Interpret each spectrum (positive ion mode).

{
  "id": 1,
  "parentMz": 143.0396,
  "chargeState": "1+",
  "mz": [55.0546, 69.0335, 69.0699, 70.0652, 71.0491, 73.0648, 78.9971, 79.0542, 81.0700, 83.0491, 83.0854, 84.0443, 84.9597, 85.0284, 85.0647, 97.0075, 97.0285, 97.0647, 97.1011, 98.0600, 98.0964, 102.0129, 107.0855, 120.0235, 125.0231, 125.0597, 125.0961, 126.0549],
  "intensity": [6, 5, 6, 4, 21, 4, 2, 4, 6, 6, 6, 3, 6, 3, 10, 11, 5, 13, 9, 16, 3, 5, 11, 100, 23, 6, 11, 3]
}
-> Low-mass fragments fit 98.0600 C5H8NO+, 97.0647 C6H9O+, 83.0491 C5H7O+, 81.0700 C6H9+, 71.0491 C4H7O+, 69.0699 C5H9+, 69.0335 C4H5O+. It comes off at 1.6 min.

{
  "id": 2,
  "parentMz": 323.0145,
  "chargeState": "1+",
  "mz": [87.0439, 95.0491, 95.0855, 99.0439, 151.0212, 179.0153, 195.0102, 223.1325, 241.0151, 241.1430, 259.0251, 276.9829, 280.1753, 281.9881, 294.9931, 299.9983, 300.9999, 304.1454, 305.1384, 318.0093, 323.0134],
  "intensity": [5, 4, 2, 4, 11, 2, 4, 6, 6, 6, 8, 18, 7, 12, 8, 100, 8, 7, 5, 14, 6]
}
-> Likely iron adduct ion: FeC12H15N2O3S+. Confidence 0.56. It comes off at 1.6 min.

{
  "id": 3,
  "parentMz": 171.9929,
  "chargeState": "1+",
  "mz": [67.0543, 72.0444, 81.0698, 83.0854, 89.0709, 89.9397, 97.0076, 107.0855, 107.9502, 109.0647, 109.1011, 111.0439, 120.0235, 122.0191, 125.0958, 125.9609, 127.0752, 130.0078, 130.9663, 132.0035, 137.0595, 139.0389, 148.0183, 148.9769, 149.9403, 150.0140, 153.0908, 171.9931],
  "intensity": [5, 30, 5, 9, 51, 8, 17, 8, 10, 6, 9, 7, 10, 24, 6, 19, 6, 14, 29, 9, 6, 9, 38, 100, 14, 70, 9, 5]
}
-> Reads as inorganic or metal-containing ion. This scan alone may not settle the call. Confidence 0.78. It comes off at 1.6 min.

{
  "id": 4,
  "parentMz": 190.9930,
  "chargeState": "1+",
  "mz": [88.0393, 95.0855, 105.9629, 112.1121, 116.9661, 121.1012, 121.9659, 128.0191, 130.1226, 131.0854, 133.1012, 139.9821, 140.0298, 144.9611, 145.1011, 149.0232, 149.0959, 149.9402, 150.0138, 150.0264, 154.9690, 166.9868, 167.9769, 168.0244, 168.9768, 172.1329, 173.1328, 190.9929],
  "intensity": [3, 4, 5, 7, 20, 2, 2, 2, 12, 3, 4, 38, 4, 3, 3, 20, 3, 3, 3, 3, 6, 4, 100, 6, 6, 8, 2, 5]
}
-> Reads as inorganic or metal-containing ion. Confidence 0.80. It comes off at 1.6 min.

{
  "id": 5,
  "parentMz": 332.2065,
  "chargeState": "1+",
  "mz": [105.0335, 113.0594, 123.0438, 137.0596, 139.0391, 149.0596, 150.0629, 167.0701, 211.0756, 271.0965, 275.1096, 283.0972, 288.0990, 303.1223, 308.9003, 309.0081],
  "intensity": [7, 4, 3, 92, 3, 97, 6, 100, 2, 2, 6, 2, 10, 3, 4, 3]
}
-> C16H30NO6+; most likely C16H26O6 as [M+NH4]+. No structure assigned. This scan alone may not settle the call. Confidence 0.72. It comes off at 1.6 min.
Assigned peaks: m/z 105.0335 C7H5O+; m/z 113.0594 C6H9O2+; m/z 137.0596 C8H9O2+; m/z 149.0596 C9H9O2+; m/z 167.0701 C9H11O3+

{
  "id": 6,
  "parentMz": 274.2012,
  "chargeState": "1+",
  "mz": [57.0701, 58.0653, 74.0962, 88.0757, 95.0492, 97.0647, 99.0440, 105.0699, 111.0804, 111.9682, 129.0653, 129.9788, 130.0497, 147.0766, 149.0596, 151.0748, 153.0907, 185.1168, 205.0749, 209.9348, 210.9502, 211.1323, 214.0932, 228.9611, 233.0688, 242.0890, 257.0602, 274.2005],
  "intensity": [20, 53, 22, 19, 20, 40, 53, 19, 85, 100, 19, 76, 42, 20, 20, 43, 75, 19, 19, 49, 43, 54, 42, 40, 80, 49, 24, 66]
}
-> Best ion formula, uncertain: C14H28NO4+. It comes off at 1.7 min.

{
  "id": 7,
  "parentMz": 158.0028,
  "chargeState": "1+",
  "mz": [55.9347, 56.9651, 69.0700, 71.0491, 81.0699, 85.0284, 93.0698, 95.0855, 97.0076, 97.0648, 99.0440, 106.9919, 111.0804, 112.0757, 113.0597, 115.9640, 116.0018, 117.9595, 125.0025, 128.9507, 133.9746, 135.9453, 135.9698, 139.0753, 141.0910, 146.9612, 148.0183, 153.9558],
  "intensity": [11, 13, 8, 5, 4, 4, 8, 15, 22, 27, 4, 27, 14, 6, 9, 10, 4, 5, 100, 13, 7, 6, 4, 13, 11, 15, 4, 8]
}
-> No annotation. It comes off at 1.7 min.

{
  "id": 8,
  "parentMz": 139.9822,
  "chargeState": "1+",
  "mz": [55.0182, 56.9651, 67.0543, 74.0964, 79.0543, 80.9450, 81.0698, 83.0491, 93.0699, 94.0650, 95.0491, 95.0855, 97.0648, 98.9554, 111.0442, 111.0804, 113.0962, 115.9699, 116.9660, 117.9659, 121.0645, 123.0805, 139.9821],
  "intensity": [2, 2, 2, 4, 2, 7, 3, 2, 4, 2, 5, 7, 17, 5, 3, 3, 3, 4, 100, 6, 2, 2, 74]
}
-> Not annotated. It comes off at 1.7 min.

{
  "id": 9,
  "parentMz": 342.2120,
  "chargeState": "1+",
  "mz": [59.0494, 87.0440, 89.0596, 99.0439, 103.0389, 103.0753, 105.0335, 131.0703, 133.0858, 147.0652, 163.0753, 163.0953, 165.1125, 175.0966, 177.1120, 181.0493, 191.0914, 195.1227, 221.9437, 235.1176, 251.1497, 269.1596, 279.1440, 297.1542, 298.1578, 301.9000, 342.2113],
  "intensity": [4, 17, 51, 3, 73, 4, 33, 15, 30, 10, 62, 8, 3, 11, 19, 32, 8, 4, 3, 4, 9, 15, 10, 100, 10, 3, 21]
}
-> C14H32NO8+; most likely C14H28O8 as [M+NH4]+. No structure assigned. Confidence 0.88. It comes off at 1.7 min.
Assigned peaks: m/z 87.0440 C4H7O2+; m/z 89.0596 C4H9O2+; m/z 103.0389 C4H7O3+; m/z 105.0335 C7H5O+; m/z 131.0703 C6H11O3+; m/z 133.0858 C6H13O3+; m/z 147.0652 C6H11O4+; m/z 163.0753 C10H11O2+; m/z 175.0966 C8H15O4+; m/z 177.1120 C8H17O4+; m/z 181.0493 C9H9O4+; m/z 251.1497 C11H23O6+; m/z 269.1596 C11H25O7+; m/z 279.1440 C12H23O7+; m/z 297.1542 C12H25O8+; m/z 342.2113 C14H32NO8+ (precursor)
Possible structures for C14H28O8 [M+NH4]+ (probability): CCOC(=O)COCCOCCOCCOCCOCCO 12%; other 88%

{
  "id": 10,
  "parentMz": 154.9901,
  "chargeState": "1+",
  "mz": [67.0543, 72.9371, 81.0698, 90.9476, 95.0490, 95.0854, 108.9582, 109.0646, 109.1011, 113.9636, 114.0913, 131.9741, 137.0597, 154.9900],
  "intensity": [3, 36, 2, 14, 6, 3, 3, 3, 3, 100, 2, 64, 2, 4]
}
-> Reads as inorganic or metal-containing ion. Confidence 0.80. It comes off at 1.7 min.

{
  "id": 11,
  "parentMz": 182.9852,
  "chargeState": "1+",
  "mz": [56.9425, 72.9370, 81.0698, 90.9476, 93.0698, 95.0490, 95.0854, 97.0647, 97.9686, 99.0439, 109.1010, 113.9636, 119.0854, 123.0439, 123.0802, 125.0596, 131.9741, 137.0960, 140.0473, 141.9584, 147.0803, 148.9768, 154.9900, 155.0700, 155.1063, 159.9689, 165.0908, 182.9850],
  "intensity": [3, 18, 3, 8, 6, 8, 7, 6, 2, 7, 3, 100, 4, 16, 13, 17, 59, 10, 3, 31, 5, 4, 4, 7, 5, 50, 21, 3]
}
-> Likely iron adduct ion: FeC5H7N2O2+. This scan alone may not settle the call. Confidence 0.92. It comes off at 1.7 min.

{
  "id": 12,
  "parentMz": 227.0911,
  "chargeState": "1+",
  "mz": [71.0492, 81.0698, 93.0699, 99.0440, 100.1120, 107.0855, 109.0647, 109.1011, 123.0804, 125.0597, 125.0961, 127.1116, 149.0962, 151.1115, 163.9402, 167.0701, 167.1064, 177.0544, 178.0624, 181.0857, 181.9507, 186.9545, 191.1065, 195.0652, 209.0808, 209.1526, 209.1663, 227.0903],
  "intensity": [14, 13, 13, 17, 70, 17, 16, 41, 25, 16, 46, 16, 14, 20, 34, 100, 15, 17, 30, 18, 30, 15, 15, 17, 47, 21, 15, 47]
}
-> C11H15O5+; most likely C11H14O5 as [M+H]+. No structure assigned. Confidence 0.76. It comes off at 1.7 min.
Assigned peaks: m/z 71.0492 C4H7O+; m/z 81.0698 C6H9+; m/z 93.0699 C7H9+; m/z 99.0440 C5H7O2+; m/z 107.0855 C8H11+; m/z 109.0647 C7H9O+; m/z 109.1011 C8H13+; m/z 123.0804 C8H11O+; m/z 125.0597 C7H9O2+; m/z 125.0961 C8H13O+; m/z 127.1116 C8H15O+; m/z 149.0962 C10H13O+; m/z 167.0701 C9H11O3+; m/z 177.0544 C10H9O3+; m/z 178.0624 C10H10O3+•; m/z 181.0857 C10H13O3+; m/z 195.0652 C10H11O4+; m/z 209.0808 C11H13O4+; m/z 227.0903 C11H15O5+ (precursor)

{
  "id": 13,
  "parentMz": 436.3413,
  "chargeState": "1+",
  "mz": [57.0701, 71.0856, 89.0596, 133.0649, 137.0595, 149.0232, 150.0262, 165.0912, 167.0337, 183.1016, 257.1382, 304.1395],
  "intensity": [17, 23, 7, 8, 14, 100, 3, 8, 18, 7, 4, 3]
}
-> C26H46NO4+; most likely C26H42O4 as [M+NH4]+. No structure assigned. Confidence 0.89. It comes off at 1.7 min.
Assigned peaks: m/z 57.0701 C4H9+; m/z 71.0856 C5H11+; m/z 133.0649 C9H9O+; m/z 137.0595 C8H9O2+; m/z 149.0232 C8H5O3+; m/z 165.0912 C10H13O2+; m/z 167.0337 C8H7O4+; m/z 183.1016 C10H15O3+
Possible structures for C26H42O4 [M+NH4]+ (probability): Dinonyl phthalate, CCCCCCCCCOC(=O)c1ccccc1C(=O)OCCCCCCCCC 11%; Octyl decyl phthalate, CCCCCCCCCCOC(=O)c1ccccc1C(=O)OCCCCCCCC 5%; 1-O-heptyl 2-O-undecyl benzene-1,2-dicarboxylate, CCCCCCCCCCCOC(=O)c1ccccc1C(=O)OCCCCCCC 4%; bis(2-ethylheptyl) benzene-1,2-dicarboxylate, CCCCCC(CC)COC(=O)c1ccccc1C(=O)OCC(CC)CCCCC 3%; other 77%

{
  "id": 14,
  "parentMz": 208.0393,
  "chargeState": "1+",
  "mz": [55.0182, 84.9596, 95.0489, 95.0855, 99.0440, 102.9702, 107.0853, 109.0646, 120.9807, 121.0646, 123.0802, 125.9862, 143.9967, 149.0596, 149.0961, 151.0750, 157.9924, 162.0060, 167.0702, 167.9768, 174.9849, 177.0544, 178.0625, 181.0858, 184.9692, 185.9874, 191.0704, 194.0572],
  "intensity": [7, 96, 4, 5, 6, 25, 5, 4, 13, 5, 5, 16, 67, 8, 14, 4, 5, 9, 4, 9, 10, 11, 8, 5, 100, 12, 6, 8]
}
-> Low-mass fragments fit 55.0182 C3H3O+. It comes off at 1.7 min.

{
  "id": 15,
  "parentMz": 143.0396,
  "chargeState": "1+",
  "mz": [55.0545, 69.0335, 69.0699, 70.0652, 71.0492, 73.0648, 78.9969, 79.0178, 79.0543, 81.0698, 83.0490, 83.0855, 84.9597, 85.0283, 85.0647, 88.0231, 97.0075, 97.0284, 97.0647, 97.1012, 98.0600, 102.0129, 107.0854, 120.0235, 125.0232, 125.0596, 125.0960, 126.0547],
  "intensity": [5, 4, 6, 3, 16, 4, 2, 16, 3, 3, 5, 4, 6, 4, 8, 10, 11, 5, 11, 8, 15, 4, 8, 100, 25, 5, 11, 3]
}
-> Low-mass fragments fit 98.0600 C5H8NO+, 97.0647 C6H9O+, 71.0492 C4H7O+, 69.0699 C5H9+. It comes off at 1.8 min.

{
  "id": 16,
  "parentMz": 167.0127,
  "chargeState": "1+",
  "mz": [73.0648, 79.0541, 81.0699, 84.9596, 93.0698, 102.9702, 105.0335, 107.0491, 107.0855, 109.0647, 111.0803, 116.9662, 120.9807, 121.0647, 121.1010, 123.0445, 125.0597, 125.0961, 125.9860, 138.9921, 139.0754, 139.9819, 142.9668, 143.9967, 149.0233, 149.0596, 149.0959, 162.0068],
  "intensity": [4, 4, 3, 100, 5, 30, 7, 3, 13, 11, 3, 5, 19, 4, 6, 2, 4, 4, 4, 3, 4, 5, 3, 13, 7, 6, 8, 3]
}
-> Reads as inorganic or metal-containing ion. Confidence 0.80. It comes off at 1.8 min.

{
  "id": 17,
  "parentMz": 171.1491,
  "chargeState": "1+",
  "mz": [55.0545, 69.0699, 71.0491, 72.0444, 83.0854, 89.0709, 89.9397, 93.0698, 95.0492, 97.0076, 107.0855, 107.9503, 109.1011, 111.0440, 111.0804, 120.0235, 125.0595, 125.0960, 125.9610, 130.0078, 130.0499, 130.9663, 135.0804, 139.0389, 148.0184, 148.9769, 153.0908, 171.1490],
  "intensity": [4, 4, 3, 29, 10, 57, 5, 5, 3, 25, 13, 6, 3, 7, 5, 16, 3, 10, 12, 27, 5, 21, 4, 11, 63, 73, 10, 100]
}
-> Best ion formula, uncertain: C9H19N2O+. This scan alone may not settle the call. Much of the strong signal is not assigned to this ion. It comes off at 1.8 min.

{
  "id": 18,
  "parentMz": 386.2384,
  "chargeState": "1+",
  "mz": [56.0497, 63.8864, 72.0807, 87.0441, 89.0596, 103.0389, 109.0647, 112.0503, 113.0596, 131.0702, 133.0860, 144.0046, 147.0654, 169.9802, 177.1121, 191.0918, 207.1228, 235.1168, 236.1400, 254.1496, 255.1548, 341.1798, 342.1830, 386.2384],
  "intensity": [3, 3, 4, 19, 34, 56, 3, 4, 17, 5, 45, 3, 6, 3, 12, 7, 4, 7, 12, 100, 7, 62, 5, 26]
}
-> C16H36NO9+; most likely C16H32O9 as [M+NH4]+. No structure assigned. Confidence 0.87. It comes off at 1.8 min.
Assigned peaks: m/z 87.0441 C4H7O2+; m/z 89.0596 C4H9O2+; m/z 103.0389 C4H7O3+; m/z 113.0596 C6H9O2+; m/z 131.0702 C6H11O3+; m/z 133.0860 C6H13O3+; m/z 147.0654 C6H11O4+; m/z 177.1121 C8H17O4+; m/z 191.0918 C8H15O5+; m/z 207.1228 C9H19O5+; m/z 236.1400 C14H20O3+•; m/z 341.1798 C14H29O9+; m/z 386.2384 C16H36NO9+ (precursor)
Possible structures for C16H32O9 [M+NH4]+ (probability): CCOC(=O)COCCOCCOCCOCCOCCOCCO 15%; other 85%

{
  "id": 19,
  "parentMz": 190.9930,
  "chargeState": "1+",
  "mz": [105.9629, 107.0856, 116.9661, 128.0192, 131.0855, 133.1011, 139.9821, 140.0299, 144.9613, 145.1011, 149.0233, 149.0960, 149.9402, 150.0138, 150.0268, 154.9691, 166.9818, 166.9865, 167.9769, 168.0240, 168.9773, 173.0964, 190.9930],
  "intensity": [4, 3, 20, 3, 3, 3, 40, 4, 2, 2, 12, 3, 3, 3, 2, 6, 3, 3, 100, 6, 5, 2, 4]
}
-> Reads as inorganic or metal-containing ion. Confidence 0.80. It comes off at 1.8 min.

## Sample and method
Source given for the study: built environment
Mass spectrometer: Q Exactive
Run details: surface location: floor_addIfOfficeOrLab; setting: teaching building; extract: 50% ethanol; material: metal surface swab; method: C18 positive ESI Q Exactive Plus
Project: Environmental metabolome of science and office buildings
